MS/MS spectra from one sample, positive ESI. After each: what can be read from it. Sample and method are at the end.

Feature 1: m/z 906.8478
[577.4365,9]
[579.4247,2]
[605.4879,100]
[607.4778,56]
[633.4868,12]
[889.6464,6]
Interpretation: Ion formula probably C57H112NO6+. Some main peaks are unassigned, so the spectrum may be mixed. Retention time: 1737 s.

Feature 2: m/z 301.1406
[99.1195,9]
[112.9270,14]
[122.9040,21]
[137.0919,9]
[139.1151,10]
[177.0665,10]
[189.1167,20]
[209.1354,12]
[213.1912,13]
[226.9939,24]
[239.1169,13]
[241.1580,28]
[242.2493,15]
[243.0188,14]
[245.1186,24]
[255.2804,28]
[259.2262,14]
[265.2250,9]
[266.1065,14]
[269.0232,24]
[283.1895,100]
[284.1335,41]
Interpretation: Ion formula probably C16H22NaO4+. Some main peaks are unassigned, so the spectrum may be mixed. Retention time: 1742 s.

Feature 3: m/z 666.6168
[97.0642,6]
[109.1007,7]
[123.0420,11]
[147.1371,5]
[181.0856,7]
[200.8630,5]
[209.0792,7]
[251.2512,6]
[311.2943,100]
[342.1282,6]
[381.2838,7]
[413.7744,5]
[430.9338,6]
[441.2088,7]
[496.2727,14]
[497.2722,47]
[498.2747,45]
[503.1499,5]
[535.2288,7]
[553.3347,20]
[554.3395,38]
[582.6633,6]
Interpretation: Ion formula probably C45H80NO2+. A better scan would help confirm this. Some main peaks are unassigned, so the spectrum may be mixed. Retention time: 1739 s.

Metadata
Mass spectrometer: LTQ Velos ETD
Study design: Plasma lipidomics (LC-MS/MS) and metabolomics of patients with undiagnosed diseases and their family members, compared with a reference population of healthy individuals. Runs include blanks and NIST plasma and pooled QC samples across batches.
Run type: pooled QC
Method: LC-MS/MS lipidomics, positive mode
Data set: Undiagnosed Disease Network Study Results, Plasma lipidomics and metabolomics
